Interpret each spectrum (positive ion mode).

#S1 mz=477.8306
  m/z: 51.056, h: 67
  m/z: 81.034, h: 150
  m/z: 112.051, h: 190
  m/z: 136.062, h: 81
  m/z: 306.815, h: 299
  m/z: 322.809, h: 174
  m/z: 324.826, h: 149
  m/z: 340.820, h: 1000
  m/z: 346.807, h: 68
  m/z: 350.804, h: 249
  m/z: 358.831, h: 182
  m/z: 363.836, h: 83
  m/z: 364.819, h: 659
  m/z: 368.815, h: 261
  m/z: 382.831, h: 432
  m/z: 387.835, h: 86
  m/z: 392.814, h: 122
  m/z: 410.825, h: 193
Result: Likely inorganic or metal-containing ion. Confidence 0.80. RT 385 s.

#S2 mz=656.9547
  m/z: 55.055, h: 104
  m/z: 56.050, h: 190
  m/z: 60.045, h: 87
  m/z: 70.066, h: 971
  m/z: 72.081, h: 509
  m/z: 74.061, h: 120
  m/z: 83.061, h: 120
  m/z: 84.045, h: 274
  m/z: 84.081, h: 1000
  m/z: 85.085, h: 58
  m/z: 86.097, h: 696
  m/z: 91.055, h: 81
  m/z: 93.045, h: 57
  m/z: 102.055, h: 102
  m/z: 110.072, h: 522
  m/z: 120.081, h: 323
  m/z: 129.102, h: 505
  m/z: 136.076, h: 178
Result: Fragments with one fitting formula: 120.081 C8H10N+, 110.072 C5H8N3+, 102.055 C4H8NO2+, 93.045 C5H5N2+, 91.055 C7H7+, 86.097 C5H12N+, 84.081 C5H10N+, 84.045 C4H6NO+, 83.061 C4H7N2+, 74.061 C3H8NO+, 72.081 C4H10N+, 70.066 C4H8N+, 60.045 C2H6NO+, 56.050 C3H6N+, 55.055 C4H7+. RT 369 s.

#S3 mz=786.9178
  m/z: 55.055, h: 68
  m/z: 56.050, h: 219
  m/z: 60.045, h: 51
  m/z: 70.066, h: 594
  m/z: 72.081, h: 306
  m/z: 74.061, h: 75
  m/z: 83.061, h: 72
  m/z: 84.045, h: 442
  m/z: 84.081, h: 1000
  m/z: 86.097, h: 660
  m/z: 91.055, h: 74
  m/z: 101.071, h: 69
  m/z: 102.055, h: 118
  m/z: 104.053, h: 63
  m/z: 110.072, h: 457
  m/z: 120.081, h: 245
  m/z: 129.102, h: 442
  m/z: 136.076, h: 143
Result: Fragments with one fitting formula: 120.081 C8H10N+, 110.072 C5H8N3+, 102.055 C4H8NO2+, 101.071 C4H9N2O+, 91.055 C7H7+, 86.097 C5H12N+, 84.081 C5H10N+, 84.045 C4H6NO+, 83.061 C4H7N2+, 74.061 C3H8NO+, 72.081 C4H10N+, 70.066 C4H8N+, 60.045 C2H6NO+, 56.050 C3H6N+, 55.055 C4H7+. RT 365 s.

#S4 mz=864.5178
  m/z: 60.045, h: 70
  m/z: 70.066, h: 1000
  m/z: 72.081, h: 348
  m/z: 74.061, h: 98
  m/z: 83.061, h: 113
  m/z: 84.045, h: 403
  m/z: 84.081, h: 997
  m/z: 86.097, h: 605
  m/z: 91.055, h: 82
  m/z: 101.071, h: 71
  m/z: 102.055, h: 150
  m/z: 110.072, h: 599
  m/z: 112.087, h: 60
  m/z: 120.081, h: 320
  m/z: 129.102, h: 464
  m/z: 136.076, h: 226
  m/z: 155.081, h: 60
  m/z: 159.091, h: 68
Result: Fragments with one fitting formula: 159.091 C10H11N2+, 120.081 C8H10N+, 112.087 C5H10N3+, 102.055 C4H8NO2+, 101.071 C4H9N2O+, 91.055 C7H7+, 86.097 C5H12N+, 84.081 C5H10N+, 84.045 C4H6NO+, 83.061 C4H7N2+, 74.061 C3H8NO+, 72.081 C4H10N+, 70.066 C4H8N+, 60.045 C2H6NO+. RT 369 s.

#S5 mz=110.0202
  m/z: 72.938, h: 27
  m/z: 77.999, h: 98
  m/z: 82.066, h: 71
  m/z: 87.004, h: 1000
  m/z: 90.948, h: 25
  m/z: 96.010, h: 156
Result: Probably not a sample metabolite as such: magnesium adduct ion, MgC2H4N3O+. A better scan would help confirm this. Confidence 0.90. RT 450 s.

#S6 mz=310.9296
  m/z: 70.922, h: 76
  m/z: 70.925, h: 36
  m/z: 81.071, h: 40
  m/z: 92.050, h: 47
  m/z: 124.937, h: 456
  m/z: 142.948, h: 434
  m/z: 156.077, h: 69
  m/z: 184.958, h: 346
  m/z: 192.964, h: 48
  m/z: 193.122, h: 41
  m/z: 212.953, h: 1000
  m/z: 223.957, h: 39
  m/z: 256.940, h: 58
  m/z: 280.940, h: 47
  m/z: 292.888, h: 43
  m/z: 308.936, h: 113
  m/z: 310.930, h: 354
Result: Likely inorganic or metal-containing ion. Confidence 0.80. RT 434 s.

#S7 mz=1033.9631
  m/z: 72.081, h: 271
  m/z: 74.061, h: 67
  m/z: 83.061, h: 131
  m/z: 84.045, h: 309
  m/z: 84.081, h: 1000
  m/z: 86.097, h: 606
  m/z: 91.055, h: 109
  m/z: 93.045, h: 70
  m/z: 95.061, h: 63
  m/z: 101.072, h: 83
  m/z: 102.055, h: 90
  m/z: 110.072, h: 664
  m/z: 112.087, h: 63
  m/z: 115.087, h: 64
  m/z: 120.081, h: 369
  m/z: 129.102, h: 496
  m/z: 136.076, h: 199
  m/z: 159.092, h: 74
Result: Fragments with one fitting formula: 159.092 C10H11N2+, 120.081 C8H10N+, 115.087 C5H11N2O+, 110.072 C5H8N3+, 102.055 C4H8NO2+, 101.072 C4H9N2O+, 95.061 C5H7N2+, 93.045 C5H5N2+, 91.055 C7H7+, 86.097 C5H12N+, 84.081 C5H10N+, 84.045 C4H6NO+, 83.061 C4H7N2+, 74.061 C3H8NO+, 72.081 C4H10N+. RT 365 s.

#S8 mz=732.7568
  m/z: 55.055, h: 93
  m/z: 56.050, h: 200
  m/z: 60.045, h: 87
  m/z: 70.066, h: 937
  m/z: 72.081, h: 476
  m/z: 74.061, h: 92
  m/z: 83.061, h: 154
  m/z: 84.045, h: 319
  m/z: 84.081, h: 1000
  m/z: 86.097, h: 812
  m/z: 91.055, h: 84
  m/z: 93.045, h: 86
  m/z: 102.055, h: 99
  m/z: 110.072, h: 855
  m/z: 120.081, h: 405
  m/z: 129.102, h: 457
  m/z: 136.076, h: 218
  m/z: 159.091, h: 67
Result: Fragments with one fitting formula: 159.091 C10H11N2+, 120.081 C8H10N+, 110.072 C5H8N3+, 102.055 C4H8NO2+, 93.045 C5H5N2+, 91.055 C7H7+, 86.097 C5H12N+, 84.081 C5H10N+, 84.045 C4H6NO+, 83.061 C4H7N2+, 74.061 C3H8NO+, 72.081 C4H10N+, 70.066 C4H8N+, 60.045 C2H6NO+, 56.050 C3H6N+, 55.055 C4H7+. RT 367 s.

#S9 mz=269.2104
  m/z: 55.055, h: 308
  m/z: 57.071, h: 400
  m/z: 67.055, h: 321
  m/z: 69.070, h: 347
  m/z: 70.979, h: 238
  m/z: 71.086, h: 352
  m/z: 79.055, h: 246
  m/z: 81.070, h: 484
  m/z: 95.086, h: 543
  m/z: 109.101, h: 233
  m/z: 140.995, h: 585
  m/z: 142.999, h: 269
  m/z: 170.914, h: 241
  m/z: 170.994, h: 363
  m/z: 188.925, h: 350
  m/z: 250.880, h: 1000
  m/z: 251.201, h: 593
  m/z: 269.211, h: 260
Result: Composition C16H29O3+; not identified further. Confidence 0.99. RT 443 s.
Peak assignments: 269.211: C16H29O3+ precursor; 251.201: C16H27O2+; 109.101: C8H13+; 95.086: C7H11+; 81.070: C6H9+; 79.055: C6H7+; 71.086: C5H11+; 69.070: C5H9+; 67.055: C5H7+; 57.071: C4H9+; 55.055: C4H7+

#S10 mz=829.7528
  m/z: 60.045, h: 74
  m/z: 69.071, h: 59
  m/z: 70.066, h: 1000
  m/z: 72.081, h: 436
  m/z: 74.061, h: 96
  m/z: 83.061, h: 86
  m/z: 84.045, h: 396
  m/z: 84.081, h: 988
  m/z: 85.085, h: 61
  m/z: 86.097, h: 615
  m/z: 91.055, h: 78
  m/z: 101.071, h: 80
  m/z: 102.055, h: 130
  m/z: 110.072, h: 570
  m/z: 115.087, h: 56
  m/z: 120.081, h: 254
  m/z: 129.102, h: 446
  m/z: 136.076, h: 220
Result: Fragments with one fitting formula: 120.081 C8H10N+, 115.087 C5H11N2O+, 110.072 C5H8N3+, 102.055 C4H8NO2+, 101.071 C4H9N2O+, 91.055 C7H7+, 86.097 C5H12N+, 84.081 C5H10N+, 84.045 C4H6NO+, 83.061 C4H7N2+, 74.061 C3H8NO+, 72.081 C4H10N+, 70.066 C4H8N+, 69.071 C5H9+, 60.045 C2H6NO+. RT 369 s.

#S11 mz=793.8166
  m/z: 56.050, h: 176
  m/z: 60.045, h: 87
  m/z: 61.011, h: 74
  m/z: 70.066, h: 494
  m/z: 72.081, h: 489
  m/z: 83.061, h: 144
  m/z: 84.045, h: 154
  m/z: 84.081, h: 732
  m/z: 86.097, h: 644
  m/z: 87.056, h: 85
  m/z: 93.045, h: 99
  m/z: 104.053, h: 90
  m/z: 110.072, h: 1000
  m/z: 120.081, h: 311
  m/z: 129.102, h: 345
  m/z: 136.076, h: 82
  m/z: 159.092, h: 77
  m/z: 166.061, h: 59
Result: Fragments with one fitting formula: 159.092 C10H11N2+, 120.081 C8H10N+, 110.072 C5H8N3+, 93.045 C5H5N2+, 87.056 C3H7N2O+, 86.097 C5H12N+, 84.081 C5H10N+, 84.045 C4H6NO+, 83.061 C4H7N2+, 72.081 C4H10N+, 70.066 C4H8N+, 60.045 C2H6NO+, 56.050 C3H6N+. RT 366 s.

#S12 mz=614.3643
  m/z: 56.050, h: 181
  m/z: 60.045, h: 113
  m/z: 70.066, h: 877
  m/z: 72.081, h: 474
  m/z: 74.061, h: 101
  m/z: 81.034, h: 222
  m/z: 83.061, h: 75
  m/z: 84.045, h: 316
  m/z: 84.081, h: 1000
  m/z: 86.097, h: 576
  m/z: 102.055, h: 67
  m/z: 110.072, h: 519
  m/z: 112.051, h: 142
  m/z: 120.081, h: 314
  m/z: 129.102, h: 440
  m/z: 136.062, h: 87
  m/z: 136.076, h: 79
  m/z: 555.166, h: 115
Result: Fragments with one fitting formula: 136.076 C8H10NO+, 120.081 C8H10N+, 112.051 C4H6N3O+, 102.055 C4H8NO2+, 86.097 C5H12N+, 84.081 C5H10N+, 84.045 C4H6NO+, 83.061 C4H7N2+, 81.034 C5H5O+, 74.061 C3H8NO+, 72.081 C4H10N+, 70.066 C4H8N+, 60.045 C2H6NO+, 56.050 C3H6N+. RT 371 s.

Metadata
Organism: Golden Syrian hamster
MS platform: Q Exactive Plus
This injection: health: infected with Leishmania donovani; material: spleen; method: C8 column, positive mode, Q Exactive Plus; treatment: antibiotics
Dataset: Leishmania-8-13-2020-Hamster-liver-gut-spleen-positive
